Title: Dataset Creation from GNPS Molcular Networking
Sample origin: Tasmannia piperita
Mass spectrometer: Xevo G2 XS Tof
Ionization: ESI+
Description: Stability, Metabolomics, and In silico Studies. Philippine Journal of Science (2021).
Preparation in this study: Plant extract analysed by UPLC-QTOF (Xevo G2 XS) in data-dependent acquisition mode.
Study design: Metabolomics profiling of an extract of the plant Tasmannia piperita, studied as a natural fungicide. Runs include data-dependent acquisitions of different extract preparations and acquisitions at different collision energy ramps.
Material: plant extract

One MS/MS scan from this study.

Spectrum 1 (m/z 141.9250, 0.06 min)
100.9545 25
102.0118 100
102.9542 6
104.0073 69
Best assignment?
Reads as inorganic or metal-containing ion. A better scan would help confirm this.
